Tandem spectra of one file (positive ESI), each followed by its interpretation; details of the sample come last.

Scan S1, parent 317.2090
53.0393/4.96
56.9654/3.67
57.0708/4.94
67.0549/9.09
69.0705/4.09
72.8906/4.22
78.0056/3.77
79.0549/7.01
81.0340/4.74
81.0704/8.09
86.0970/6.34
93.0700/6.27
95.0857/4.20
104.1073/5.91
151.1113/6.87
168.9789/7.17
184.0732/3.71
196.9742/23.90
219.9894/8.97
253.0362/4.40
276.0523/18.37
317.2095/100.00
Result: Small ions: 104.1073 C5H14NO+, 95.0857 C7H11+, 93.0700 C7H9+, 86.0970 C5H12N+, 81.0704 C6H9+, 79.0549 C6H7+, 69.0705 C5H9+, 67.0549 C5H7+, 57.0708 C4H9+, 53.0393 C4H5+. Often a marker: 104.1073 (choline); isomers are possible. Retention 429 s.

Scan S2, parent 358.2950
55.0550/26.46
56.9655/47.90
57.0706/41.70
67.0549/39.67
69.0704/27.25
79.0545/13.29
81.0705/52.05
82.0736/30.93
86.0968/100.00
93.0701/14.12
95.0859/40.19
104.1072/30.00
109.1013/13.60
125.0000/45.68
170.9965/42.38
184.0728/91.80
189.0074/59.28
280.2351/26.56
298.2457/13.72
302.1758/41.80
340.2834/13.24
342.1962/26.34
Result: Neutral losses: H2O to 340.2834. Small ions: 109.1013 C8H13+, 104.1072 C5H14NO+, 95.0859 C7H11+, 93.0701 C7H9+, 86.0968 C5H12N+, 81.0705 C6H9+, 79.0545 C6H7+, 69.0704 C5H9+, 67.0549 C5H7+, 57.0706 C4H9+, 55.0550 C4H7+. Often a marker: 104.1072 (choline); isomers are possible. Retention 441 s.

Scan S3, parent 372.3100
67.0548/43.14 (C5H7+)
79.0548/34.18 (C6H7+)
81.0703/50.34 (C6H9+)
93.0703/51.86 (C7H9+)
95.0859/41.63 (C7H11+)
105.0701/24.24 (C8H9+)
107.0859/33.52 (C8H11+)
109.1013/18.84 (C8H13+)
119.0855/19.35 (C9H11+)
121.1013/45.17 (C9H13+)
131.0859/18.20 (C10H11+)
133.1014/22.56 (C10H13+)
135.1169/31.25 (C10H15+)
145.1013/22.19 (C11H13+)
184.0732/19.89
255.1744/23.55
273.1843/59.23
277.2158/17.09 (C18H29O2+ (C3H13NO2 lost))
287.1999/30.88
291.1954/27.95
305.2108/60.60
323.2212/100.00
Result: The ion is C21H42NO4+. Likely class: Carboxylic acids and derivatives. A better scan would help confirm this. Retention 443 s.

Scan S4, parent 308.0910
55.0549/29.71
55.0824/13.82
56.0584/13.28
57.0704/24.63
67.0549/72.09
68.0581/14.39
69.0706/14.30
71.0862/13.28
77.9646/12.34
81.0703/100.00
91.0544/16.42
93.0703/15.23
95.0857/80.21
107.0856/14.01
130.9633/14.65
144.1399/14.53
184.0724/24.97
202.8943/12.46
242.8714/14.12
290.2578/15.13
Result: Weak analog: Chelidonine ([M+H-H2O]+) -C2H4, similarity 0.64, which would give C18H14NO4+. Tentative formulas, best first: C18H14NO4+, score 0.56; C10H18N3O6S+, score 0.12. Under C18H14NO4+: fragments: 91.0544 C7H7+, 67.0549 C5H7+, 55.0549 C4H7+. Retention 444 s.

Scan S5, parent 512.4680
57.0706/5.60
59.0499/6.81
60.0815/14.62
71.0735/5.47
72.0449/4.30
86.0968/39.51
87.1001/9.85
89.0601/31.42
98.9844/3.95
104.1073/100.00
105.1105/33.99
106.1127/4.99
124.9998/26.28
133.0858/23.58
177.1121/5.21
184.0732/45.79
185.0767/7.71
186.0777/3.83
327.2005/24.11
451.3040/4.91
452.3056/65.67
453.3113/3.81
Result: Small ions: 104.1073 C5H14NO+, 89.0601 C4H9O2+, 86.0968 C5H12N+, 60.0815 C3H10N+, 59.0499 C3H7O+, 57.0706 C4H9+. Often a marker: 104.1073 (choline), 89.0601 (polyethylene glycol unit); isomers are possible. Retention 445 s.

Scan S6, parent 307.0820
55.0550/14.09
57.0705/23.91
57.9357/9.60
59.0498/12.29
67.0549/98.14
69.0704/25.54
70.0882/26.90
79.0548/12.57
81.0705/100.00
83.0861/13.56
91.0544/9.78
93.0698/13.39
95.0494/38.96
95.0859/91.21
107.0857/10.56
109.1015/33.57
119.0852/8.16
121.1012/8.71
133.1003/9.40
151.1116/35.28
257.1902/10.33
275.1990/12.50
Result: Tentative formulas, best first: C15H15O7+, score 0.59. Under C15H15O7+: peaks explained: 119.0852 C9H11+, 107.0857 C8H11+, 95.0859 C7H11+, 95.0494 C6H7O+, 93.0698 C7H9+, 91.0544 C7H7+, 81.0705 C6H9+, 79.0548 C6H7+, 69.0704 C5H9+, 67.0549 C5H7+, 59.0498 C3H7O+, 57.0705 C4H9+, 55.0550 C4H7+. Retention 445 s.

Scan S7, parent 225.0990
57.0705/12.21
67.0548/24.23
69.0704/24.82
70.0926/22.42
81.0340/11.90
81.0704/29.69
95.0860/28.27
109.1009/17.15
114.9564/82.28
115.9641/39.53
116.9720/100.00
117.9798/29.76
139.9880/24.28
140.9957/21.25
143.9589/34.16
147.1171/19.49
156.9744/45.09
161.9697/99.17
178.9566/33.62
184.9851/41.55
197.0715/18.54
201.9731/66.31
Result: Reads as inorganic or metal-containing ion. A better scan would help confirm this. Retention 447 s.

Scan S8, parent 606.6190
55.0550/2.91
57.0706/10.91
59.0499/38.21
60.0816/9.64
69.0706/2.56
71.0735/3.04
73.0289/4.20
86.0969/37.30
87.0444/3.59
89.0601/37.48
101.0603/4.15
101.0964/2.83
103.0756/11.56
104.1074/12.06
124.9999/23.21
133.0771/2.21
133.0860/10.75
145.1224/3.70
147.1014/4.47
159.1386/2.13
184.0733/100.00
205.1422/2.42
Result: Small ions: 104.1074 C5H14NO+, 89.0601 C4H9O2+, 86.0969 C5H12N+, 60.0816 C3H10N+, 59.0499 C3H7O+, 57.0706 C4H9+. Often a marker: 89.0601 (polyethylene glycol unit); isomers are possible. Retention 453 s.

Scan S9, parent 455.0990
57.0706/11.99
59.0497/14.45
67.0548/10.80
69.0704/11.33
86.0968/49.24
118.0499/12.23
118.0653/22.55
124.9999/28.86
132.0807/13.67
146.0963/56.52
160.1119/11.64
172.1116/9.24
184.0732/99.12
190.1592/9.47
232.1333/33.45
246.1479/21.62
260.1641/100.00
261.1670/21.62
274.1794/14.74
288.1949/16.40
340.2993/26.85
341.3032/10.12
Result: Small ions: 118.0653 C8H8N+, 118.0499 C4H8NO3+, 86.0968 C5H12N+, 69.0704 C5H9+, 67.0548 C5H7+, 59.0497 C3H7O+, 57.0706 C4H9+. Retention 453 s.

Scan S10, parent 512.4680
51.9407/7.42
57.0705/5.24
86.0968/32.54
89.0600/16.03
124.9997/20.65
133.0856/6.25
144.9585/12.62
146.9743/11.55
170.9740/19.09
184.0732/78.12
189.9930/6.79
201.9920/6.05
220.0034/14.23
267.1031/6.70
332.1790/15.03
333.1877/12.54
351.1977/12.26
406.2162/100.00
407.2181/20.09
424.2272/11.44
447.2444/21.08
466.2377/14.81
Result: Small ions: 89.0600 C4H9O2+, 86.0968 C5H12N+, 57.0705 C4H9+. Often a marker: 89.0600 (polyethylene glycol unit); isomers are possible. Retention 466 s.

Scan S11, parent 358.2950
55.0549/58.15 (C4H7+)
57.0706/36.33 (C4H9+)
67.0548/61.38 (C5H7+)
69.0704/81.10 (C5H9+)
70.0738/23.97
79.0547/30.57 (C6H7+)
81.0703/72.56 (C6H9+)
82.0737/28.37
83.0860/58.64 (C6H11+)
93.0702/37.50 (C7H9+)
95.0859/70.21 (C7H11+)
96.0892/34.06
97.1014/32.28 (C7H13+)
107.0857/26.17 (C8H11+)
109.1013/32.74 (C8H13+)
121.1012/53.91 (C9H13+)
122.1046/37.70
135.1168/36.74 (C10H15+)
136.1201/35.08
248.2451/82.76
266.2556/100.00
340.2924/98.14
Result: The ion is C20H40NO4+. A better scan would help confirm this. Retention 468 s.

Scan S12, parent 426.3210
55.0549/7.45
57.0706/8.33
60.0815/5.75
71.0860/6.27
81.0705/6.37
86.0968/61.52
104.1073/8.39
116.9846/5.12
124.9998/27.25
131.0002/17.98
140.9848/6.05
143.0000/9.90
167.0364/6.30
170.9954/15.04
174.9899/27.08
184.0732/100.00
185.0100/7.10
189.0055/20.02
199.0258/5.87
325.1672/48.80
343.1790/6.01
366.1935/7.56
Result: Small ions: 104.1073 C5H14NO+, 86.0968 C5H12N+, 81.0705 C6H9+, 71.0860 C5H11+, 60.0815 C3H10N+, 57.0706 C4H9+, 55.0549 C4H7+. Retention 473 s.

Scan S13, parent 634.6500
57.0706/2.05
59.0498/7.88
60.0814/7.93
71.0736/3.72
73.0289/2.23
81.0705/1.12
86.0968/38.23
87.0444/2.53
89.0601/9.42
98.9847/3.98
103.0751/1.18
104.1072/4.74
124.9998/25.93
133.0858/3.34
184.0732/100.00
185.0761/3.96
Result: Small ions: 89.0601 C4H9O2+, 86.0968 C5H12N+, 60.0814 C3H10N+, 59.0498 C3H7O+. Retention 477 s.

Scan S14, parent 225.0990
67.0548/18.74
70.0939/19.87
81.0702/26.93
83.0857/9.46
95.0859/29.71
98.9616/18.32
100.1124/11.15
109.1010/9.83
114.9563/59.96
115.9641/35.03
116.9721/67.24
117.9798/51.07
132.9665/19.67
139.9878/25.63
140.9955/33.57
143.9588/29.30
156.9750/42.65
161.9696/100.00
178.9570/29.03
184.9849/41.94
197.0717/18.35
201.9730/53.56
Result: Reads as inorganic or metal-containing ion. A better scan would help confirm this. Retention 484 s.

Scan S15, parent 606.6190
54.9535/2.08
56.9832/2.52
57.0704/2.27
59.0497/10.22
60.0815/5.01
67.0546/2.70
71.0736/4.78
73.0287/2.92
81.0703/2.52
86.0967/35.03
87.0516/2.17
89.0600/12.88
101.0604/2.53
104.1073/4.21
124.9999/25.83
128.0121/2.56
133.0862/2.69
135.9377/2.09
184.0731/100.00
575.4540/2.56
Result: Small ions: 89.0600 C4H9O2+, 86.0967 C5H12N+, 60.0815 C3H10N+, 59.0497 C3H7O+. Retention 484 s.

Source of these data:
Species: Papio
Acquired on: Q Exactive
Study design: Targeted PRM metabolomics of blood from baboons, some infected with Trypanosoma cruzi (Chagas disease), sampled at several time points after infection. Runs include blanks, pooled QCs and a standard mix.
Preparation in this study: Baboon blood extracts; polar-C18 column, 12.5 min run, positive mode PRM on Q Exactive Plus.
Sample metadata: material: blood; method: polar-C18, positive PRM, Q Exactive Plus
Title: Massive UTEP BB Pos PRM 04192019
